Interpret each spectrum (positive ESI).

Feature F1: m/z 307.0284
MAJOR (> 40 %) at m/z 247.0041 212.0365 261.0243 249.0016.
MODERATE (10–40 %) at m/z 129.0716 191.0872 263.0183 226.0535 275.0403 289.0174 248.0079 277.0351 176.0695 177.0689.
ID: Tentative composition C16H13Cl2O2+. Some main peaks are unassigned, so the spectrum may be mixed. RT 4.6 min.

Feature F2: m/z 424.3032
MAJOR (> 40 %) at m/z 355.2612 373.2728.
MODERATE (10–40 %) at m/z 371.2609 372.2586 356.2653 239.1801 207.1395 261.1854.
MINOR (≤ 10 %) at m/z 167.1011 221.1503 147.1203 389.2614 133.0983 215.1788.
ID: Tentative composition C24H42NO5+. RT 4.7 min.

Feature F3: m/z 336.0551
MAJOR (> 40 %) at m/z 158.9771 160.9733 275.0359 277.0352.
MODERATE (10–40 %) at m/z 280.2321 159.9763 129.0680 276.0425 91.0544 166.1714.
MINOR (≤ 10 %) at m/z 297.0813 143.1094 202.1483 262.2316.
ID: Small ions: 91.0544 C7H7+. Candidate ion formulas, none certain: C8H16N3NaO8P+ (51% of fragment height). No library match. RT 4.9 min.

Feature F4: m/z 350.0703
MAJOR (> 40 %) at m/z 275.0383 [C16H13Cl2+ loss of C2H5NO2] 158.9753 [C7H5Cl2+].
MODERATE (10–40 %) at m/z 76.0381 [C2H6NO2+] 277.0363 160.9728 129.0693 [C10H9+].
MINOR (≤ 10 %) at m/z 276.0409 128.0607 205.0999 [C16H13+] 196.9949 134.8652 91.0533 159.9753.
ID: [M+H]+ of C18H17Cl2NO2; a weak lead is COC(=O)NC1CCC(c2ccc(Cl)c(Cl)c2)c2ccccc21 or something close to it. RT 5.0 min.
Candidates for C18H17Cl2NO2 [M+H]+, with the chance of each: COC(=O)NC1CCC(c2ccc(Cl)c(Cl)c2)c2ccccc21 0.15; CN(C(=O)O)C1CCC(c2ccc(Cl)c(Cl)c2)c2ccccc21 (in silico) 0.07; none of these 0.78

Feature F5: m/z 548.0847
MAJOR (> 40 %) at m/z 548.0815 [precursor] 372.0551 374.0486 [C23H14Cl2N+] 352.0704.
MODERATE (10–40 %) at m/z 160.9707 [C4HO7+] 277.0358 [C10H16Cl2NaO3+] 76.0386 [C2H6NO2+] 373.0575 159.9815.
MINOR (≤ 10 %) at m/z 235.1273 129.0651 353.0683 376.0528 375.0490.
ID: Tentative composition C24H25Cl2NNaO8+. Another ion of the same compound would help confirm this. RT 5.0 min.

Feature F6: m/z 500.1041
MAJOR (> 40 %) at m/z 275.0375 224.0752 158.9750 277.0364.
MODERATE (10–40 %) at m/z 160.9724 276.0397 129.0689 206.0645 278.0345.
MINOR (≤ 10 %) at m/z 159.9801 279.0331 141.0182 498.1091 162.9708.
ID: Small ions: 141.0182 C6H5O4+, 129.0689 C10H9+. Formula: undetermined. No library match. RT 5.1 min.

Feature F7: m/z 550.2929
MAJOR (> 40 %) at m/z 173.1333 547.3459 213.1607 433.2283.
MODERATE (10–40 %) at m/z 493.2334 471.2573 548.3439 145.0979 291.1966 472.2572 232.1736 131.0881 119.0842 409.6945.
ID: Small ions: 119.0842 C9H11+. Formula: undetermined. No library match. RT 5.2 min.

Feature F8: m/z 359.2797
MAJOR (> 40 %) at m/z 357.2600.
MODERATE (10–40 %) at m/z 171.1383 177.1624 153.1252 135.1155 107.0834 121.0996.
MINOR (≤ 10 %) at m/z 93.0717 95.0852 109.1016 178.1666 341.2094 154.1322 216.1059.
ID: Tentative composition C20H39O5+. A better scan would help confirm this. RT 6.0 min.

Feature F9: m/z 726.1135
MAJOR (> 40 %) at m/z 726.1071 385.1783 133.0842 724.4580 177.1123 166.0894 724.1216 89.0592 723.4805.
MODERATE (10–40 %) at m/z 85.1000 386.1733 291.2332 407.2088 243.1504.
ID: Small ions: 89.0592 C4H9O2+, 85.1000 C6H13+. Formula: undetermined. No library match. RT 6.2 min.

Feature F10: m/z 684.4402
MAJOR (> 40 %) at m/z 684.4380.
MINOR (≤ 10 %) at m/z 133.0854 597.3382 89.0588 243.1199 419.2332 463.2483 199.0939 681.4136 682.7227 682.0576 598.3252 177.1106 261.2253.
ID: Small ions: 133.0854 C6H13O3+, 89.0588 C4H9O2+. Formula: undetermined. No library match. RT 6.4 min.

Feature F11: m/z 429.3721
MAJOR (> 40 %) at m/z 165.0902 [C10H13O2+].
MODERATE (10–40 %) at m/z 166.0935.
MINOR (≤ 10 %) at m/z 205.1200 151.0748 [C9H11O2+] 90.9797 429.3761 427.3857 384.6707 121.0976 165.0493 95.0890 137.0939 176.1485 125.1315 [C9H17+].
ID: Tentative composition C29H49O2+. Another ion of the same compound would help confirm this. RT 6.7 min.

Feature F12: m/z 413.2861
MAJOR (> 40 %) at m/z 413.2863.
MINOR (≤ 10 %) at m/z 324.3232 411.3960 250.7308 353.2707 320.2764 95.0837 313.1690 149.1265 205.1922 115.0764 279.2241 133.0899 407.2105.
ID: Formula: undetermined. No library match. RT 7.0 min.

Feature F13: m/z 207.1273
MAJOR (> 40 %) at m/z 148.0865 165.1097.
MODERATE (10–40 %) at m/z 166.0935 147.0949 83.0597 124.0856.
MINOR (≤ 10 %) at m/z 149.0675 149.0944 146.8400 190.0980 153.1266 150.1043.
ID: Formula: undetermined. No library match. RT 9.0 min.

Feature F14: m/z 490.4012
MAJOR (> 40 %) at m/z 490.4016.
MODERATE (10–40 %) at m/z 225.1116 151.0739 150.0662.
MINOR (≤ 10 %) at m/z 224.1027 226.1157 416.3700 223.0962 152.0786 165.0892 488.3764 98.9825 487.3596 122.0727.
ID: Candidate ion formulas, none certain: C27H57NO4P+ (57% of fragment height). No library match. RT 9.1 min.

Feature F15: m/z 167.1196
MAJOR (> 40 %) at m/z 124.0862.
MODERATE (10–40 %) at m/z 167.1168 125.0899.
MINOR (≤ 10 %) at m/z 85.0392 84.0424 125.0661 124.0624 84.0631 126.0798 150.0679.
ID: Formula: undetermined. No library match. RT 10.4 min.

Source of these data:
Source: Homo sapiens
MS platform: maXis impact HD
Material: stool (fecal swab)
Method: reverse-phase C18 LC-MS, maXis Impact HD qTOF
Extract: 90% ethanol-water
Data set: American Gut Phase 1 - Metabolomics
Keywords: human, stool, fecal, metabolome
MassIVE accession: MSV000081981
